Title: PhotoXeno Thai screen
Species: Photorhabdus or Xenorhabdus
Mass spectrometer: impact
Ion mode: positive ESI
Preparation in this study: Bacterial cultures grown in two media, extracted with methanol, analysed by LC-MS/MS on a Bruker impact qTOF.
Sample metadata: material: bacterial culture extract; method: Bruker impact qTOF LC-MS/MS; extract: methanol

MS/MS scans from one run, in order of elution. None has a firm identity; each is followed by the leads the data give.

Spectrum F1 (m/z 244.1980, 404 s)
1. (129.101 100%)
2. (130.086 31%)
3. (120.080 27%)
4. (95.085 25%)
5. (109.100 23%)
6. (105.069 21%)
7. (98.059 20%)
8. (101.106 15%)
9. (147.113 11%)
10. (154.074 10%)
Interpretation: Not annotated.

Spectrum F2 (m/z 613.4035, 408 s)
1. (326.244 100%)
2. (439.328 47%)
3. (213.160 22%)
4. (327.248 17%)
5. (196.133 15%) "C11H18NO2+"
6. (185.165 13%) "C10H21N2O+"
7. (440.332 11%)
8. (142.086 8%)
9. (114.091 4%) "C6H12NO+"
10. (116.070 4%)
Interpretation: Best ion formula, uncertain: C33H53N6O5+. (p = 0.58).
Candidates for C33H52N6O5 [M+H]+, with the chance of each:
CNC(C(=O)NC(C(=O)N(C)C(C(=O)N(C)C(C(=O)NCC(=O)c1c[nH]c2ccccc12)C(C)C)C(C)C)C(C)C)C(C)C (in silico) 0.12
other 0.88

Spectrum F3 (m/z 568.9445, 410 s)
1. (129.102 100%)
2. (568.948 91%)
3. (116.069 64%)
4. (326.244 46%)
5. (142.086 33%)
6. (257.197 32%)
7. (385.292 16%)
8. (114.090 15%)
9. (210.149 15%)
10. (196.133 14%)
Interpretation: Low-mass fragments fit 116.069 C5H10NO2+.

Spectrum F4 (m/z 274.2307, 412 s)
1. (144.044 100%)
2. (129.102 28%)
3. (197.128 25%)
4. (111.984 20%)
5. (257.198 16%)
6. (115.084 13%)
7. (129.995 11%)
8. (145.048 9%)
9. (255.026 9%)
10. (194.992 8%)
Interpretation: Unknown.

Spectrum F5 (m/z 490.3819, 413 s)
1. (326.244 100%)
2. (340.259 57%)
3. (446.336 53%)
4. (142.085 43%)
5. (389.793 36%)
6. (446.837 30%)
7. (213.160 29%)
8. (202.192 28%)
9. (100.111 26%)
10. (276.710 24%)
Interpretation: Low-mass fragments fit 100.111 C6H14N+.

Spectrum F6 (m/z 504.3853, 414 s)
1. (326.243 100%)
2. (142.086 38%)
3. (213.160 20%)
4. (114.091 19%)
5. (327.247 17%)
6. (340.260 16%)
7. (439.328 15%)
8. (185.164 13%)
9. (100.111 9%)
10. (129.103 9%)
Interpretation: Low-mass fragments fit 100.111 C6H14N+.

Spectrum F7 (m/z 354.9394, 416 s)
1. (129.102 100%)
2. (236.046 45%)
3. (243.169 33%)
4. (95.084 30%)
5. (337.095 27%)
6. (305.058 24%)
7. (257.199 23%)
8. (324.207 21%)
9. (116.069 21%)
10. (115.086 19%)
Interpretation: Low-mass fragments fit 116.069 C5H10NO2+, 115.086 C5H11N2O+.

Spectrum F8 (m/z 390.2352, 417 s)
1. (188.143 100%) "C13H18N+"
2. (132.080 58%) "C9H10N+"
3. (277.155 51%)
4. (129.101 39%)
5. (120.080 35%) "C8H10N+"
6. (245.165 19%) "C15H21N2O+"
7. (189.146 15%)
8. (273.160 12%) "C16H21N2O2+"
9. (136.973 11%)
10. (231.148 11%) "C14H19N2O+"
Interpretation: Best ion formula, uncertain: C21H32N3O4+. (p = 0.78)

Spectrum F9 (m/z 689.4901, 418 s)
1. (326.244 100%)
2. (439.328 38%)
3. (213.159 22%)
4. (327.248 17%)
5. (196.133 15%) "C11H18NO2+"
6. (185.165 10%) "C10H21N2O+"
7. (552.411 9%)
8. (440.330 9%)
9. (142.085 5%)
10. (116.070 5%) "C5H10NO2+"
Interpretation: Likely formula C37H64N6O6 ([M+H]+, ion C37H65N6O6+). (p = 0.71).
Candidates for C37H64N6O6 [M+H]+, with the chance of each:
CNC(C(=O)NC(C(=O)N(C)C(C(=O)N(C)C(C(=O)N(C)C(C(=O)NCCc1ccc(O)cc1)C(C)C)C(C)C)C(C)C)C(C)C)C(C)C 0.08
CNC(C(=O)NC(C(=O)N(C)C(C(=O)N(C)C(C(=O)N(C)C(C(=O)NCC(O)c1ccccc1)C(C)C)C(C)C)C(C)C)C(C)C)C(C)C 0.07
CNC(C(=O)NC(C(=O)N(C)C(C(=O)N(C)C(C(=O)N(C)C(C(=O)NCCc1ccccc1O)C(C)C)C(C)C)C(C)C)C(C)C)C(C)C (in silico) 0.05
CNC(C(=O)NC(C(=O)N(C)C(C(=O)N(C)C(C(=O)N(C)C(C(=O)NCCc1cccc(O)c1)C(C)C)C(C)C)C(C)C)C(C)C)C(C)C (in silico) 0.03
other 0.77

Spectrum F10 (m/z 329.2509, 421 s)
1. (129.101 100%)
2. (95.084 83%) "C7H11+"
3. (109.100 59%) "C8H13+"
4. (107.085 23%) "C8H11+"
5. (119.085 19%) "C9H11+"
6. (135.116 17%) "C10H15+"
7. (114.089 17%)
8. (96.079 16%) "C6H10N+"
9. (133.100 15%) "C10H13+"
10. (152.945 15%)
Interpretation: Best ion formula, uncertain: C16H33N4O3+. A better scan would help confirm this. (p = 0.73).
Candidates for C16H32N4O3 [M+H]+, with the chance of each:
C10:0 N-Acyl Arginine, CCCCCCCCCC(=O)NC(CCCNC(=N)N)C(=O)O (in silico) 0.07
other 0.93

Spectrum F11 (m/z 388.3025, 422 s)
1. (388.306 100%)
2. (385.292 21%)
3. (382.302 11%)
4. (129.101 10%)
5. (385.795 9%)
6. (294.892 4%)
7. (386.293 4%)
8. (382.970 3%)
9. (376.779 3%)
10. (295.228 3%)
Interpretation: Not annotated.

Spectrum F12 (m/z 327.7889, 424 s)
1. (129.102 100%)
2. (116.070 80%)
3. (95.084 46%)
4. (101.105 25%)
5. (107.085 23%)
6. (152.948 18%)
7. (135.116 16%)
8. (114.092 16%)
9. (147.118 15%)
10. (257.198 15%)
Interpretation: Low-mass fragments fit 116.070 C5H10NO2+, 101.105 C5H13N2+.

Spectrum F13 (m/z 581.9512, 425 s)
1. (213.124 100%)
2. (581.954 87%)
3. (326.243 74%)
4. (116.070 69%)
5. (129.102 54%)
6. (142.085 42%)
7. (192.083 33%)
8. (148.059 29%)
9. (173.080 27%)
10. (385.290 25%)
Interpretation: Low-mass fragments fit 116.070 C5H10NO2+.

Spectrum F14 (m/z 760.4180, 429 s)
1. (413.183 100%)
2. (512.250 62%)
3. (159.092 41%) "C10H11N2+"
4. (431.193 35%)
5. (130.064 33%) "C9H8N+"
6. (312.134 24%)
7. (530.259 22%)
8. (513.253 22%)
9. (296.125 22%)
10. (414.185 21%)
Interpretation: Likely formula C37H57N7O10 ([M+H]+, ion C37H58N7O10+). (p = 0.82)

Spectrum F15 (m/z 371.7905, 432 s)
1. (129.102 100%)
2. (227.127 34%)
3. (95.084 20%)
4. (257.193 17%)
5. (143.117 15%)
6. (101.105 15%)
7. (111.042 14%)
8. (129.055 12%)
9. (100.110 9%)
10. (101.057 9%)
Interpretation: Low-mass fragments fit 101.105 C5H13N2+, 100.110 C6H14N+.

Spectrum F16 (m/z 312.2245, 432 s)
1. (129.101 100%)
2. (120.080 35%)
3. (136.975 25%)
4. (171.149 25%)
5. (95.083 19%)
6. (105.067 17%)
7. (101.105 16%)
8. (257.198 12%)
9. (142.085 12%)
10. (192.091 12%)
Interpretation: Low-mass fragments fit 101.105 C5H13N2+.

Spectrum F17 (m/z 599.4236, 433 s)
1. (326.244 100%)
2. (213.160 26%)
3. (439.328 24%)
4. (327.246 17%)
5. (185.165 11%) "C10H21N2O+"
6. (196.133 8%) "C11H18NO2+"
7. (440.331 7%)
8. (142.086 3%)
9. (114.090 3%)
Interpretation: Tentatively Rhabdopeptide I, CNC(C(=O)NC(C(=O)N(C)C(C(=O)N(C)C(C(=O)NCCc1c[nH]c2ccccc12)C(C)C)C(C)C)C(C)C)C(C)C or a related isomer (C33H54N6O4, [M+H]+). Likely class: Carboxylic acids and derivatives. (p = 0.53).
Candidates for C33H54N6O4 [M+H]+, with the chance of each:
Rhabdopeptide I, CNC(C(=O)NC(C(=O)N(C)C(C(=O)N(C)C(C(=O)NCCc1c[nH]c2ccccc12)C(C)C)C(C)C)C(C)C)C(C)C 0.53
CC(C)C(N)C(=O)N(C)C(C(=O)N(C)C(C(=O)N(C)C(C(=O)NCCc1c[nH]c2ccccc12)C(C)C)C(C)C)C(C)C (in silico) 0.03
other 0.44

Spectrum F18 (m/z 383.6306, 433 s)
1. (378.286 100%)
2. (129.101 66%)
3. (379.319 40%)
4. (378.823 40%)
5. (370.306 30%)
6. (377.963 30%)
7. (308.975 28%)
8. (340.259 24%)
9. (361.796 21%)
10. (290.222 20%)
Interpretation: Unknown.

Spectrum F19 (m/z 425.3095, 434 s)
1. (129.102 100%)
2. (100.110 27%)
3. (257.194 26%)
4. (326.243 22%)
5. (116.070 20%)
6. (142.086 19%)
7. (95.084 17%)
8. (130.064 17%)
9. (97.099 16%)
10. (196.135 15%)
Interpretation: Low-mass fragments fit 116.070 C5H10NO2+, 100.110 C6H14N+, 97.099 C7H13+.

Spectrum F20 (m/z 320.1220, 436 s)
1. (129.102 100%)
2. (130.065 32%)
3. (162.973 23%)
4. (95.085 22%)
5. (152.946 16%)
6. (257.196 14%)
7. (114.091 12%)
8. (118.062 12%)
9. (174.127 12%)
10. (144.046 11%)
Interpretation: No confident match or formula.

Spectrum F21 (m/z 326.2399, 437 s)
1. (185.165 100%) "C10H21N2O+"
2. (100.075 49%) "C5H10NO+"
3. (114.090 39%) "C6H12NO+"
4. (213.160 38%)
5. (129.102 24%)
6. (186.167 10%)
7. (326.243 9%) "C17H32N3O3+ (precursor)"
8. (128.071 6%) "C6H10NO2+"
9. (152.946 5%)
10. (95.085 5%) "C7H11+"
Interpretation: Best ion formula, uncertain: C17H32N3O3+. May be an in-source fragment. (p = 0.87)

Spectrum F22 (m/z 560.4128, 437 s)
1. (326.244 100%)
2. (213.160 27%)
3. (439.327 24%)
4. (327.247 18%)
5. (185.165 17%) "C10H21N2O+"
6. (196.133 9%) "C11H18NO2+"
7. (440.331 6%)
8. (142.086 4%)
9. (214.163 3%)
Interpretation: Tentatively CNC(C(=O)NC(C(=O)N(C)C(C(=O)N(C)C(C(=O)NCCc1ccccc1)C(C)C)C(C)C)C(C)C)C(C)C or a related isomer (C31H53N5O4, [M+H]+). Likely class: Carboxylic acids and derivatives. (p = 0.55).
Candidates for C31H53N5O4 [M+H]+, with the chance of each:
CNC(C(=O)NC(C(=O)N(C)C(C(=O)N(C)C(C(=O)NCCc1ccccc1)C(C)C)C(C)C)C(C)C)C(C)C 0.55
CC(C)C(N)C(=O)N(C)C(C(=O)N(C)C(C(=O)N(C)C(C(=O)NCCc1ccccc1)C(C)C)C(C)C)C(C)C (in silico) 0.04
other 0.41

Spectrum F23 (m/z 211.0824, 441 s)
1. (169.076 100%) "C11H9N2+ loss of C2H2O"
2. (211.086 84%) "C13H11N2O+ (precursor)"
3. (193.076 56%) "C13H9N2+ loss of H2O"
4. (98.059 32%)
5. (154.073 30%)
6. (115.054 29%) "C9H7+ loss of C4H4N2O"
7. (167.060 24%) "C11H7N2+ loss of C2H4O"
8. (114.090 21%)
9. (183.148 13%)
10. (168.066 12%)
Interpretation: Likely formula C13H10N2O ([M+H]+, ion C13H11N2O+). (p = 0.83).
Candidates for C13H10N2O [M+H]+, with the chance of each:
1-acetyl beta carboline, CC(=O)c1nccc2c1[nH]c1ccccc12 0.26
other 0.74

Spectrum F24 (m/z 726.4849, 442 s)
1. (326.244 100%)
2. (439.328 37%)
3. (552.412 22%)
4. (196.133 18%) "C11H18NO2+"
5. (213.160 17%)
6. (327.246 16%)
7. (440.330 9%)
8. (185.165 7%) "C10H21N2O+"
9. (553.413 6%)
10. (142.086 5%)
Interpretation: Likely formula C39H63N7O6 ([M+H]+, ion C39H64N7O6+). (p = 0.81).
Candidates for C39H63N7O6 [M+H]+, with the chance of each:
CNC(C(=O)NC(C(=O)N(C)C(C(=O)N(C)C(C(=O)N(C)C(C(=O)NCC(=O)c1c[nH]c2ccccc12)C(C)C)C(C)C)C(C)C)C(C)C)C(C)C (in silico) 0.15
CC(C)C(N)C(=O)N(C)C(C(=O)N(C)C(C(=O)N(C)C(C(=O)N(C)C(C(=O)NCC(=O)c1c[nH]c2ccccc12)C(C)C)C(C)C)C(C)C)C(C)C (in silico) 0.03
other 0.82

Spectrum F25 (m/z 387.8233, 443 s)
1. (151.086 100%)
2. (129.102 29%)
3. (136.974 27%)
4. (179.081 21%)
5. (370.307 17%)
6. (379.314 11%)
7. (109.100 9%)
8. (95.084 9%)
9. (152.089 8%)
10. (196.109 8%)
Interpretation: Not annotated.

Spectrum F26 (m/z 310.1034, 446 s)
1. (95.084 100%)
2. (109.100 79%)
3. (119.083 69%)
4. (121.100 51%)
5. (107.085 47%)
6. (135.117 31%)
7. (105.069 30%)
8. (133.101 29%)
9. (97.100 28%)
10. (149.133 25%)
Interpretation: Low-mass fragments fit 135.117 C10H15+, 97.100 C7H13+.

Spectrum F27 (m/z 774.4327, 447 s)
1. (413.182 100%)
2. (512.250 65%)
3. (159.092 39%) "C10H11N2+"
4. (130.064 31%) "C9H8N+"
5. (431.192 28%)
6. (296.124 23%)
7. (414.185 22%)
8. (312.134 20%)
9. (530.260 20%) "C26H36N5O7+"
10. (513.253 18%)
Interpretation: Likely formula C38H59N7O10 ([M+H]+, ion C38H60N7O10+). (p = 0.80)

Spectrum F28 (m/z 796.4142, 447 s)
1. (796.417 100%) "C38H59N7NaO10+ (precursor)"
2. (683.336 13%)
3. (684.339 5%)
4. (570.253 4%)
5. (413.182 4%)
6. (512.250 3%)
7. (639.312 2%)
8. (752.393 2%)
9. (637.329 2%)
10. (159.092 2%) "C10H11N2+"
Interpretation: Likely formula C38H59N7O10 ([M+Na]+, ion C38H59N7NaO10+). Another ion of the same compound would help confirm this. (p = 0.74)

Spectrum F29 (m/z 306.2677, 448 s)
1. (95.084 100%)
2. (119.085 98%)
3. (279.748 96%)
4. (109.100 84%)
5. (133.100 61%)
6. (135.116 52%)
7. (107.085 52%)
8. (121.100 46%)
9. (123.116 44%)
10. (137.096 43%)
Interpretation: No annotation.

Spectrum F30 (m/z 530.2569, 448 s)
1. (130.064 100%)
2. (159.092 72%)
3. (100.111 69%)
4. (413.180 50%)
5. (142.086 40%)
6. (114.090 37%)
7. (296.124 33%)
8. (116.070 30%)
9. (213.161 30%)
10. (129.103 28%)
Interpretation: Low-mass fragments fit 116.070 C5H10NO2+, 100.111 C6H14N+.

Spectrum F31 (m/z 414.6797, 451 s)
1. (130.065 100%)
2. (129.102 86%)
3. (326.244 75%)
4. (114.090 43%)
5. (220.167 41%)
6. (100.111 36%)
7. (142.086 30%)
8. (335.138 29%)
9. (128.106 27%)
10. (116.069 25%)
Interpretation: Low-mass fragments fit 116.069 C5H10NO2+, 100.111 C6H14N+.

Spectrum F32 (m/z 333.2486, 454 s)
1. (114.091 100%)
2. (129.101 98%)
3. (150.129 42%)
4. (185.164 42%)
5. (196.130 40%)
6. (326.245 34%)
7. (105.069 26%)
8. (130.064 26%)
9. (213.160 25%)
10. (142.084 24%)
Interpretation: Candidate ion formulas, none certain: C20H33N2O2+ (score 0.15, explains 69%).

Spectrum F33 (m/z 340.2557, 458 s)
1. (100.111 100%) "C6H14N+"
2. (129.101 90%)
3. (185.166 21%)
4. (95.085 21%) "C7H11+"
5. (257.195 19%)
6. (101.105 16%) "C5H13N2+"
7. (115.052 15%) "C9H7+"
8. (193.102 15%)
9. (213.161 15%)
10. (128.105 15%) "C7H14NO+"
Interpretation: Best ion formula, uncertain: C18H34N3O3+. May be an in-source fragment. (p = 0.84)

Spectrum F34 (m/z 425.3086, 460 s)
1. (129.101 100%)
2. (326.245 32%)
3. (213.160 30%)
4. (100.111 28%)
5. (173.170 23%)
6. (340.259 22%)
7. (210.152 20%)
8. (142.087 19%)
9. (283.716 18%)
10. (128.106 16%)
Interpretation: Low-mass fragments fit 100.111 C6H14N+.
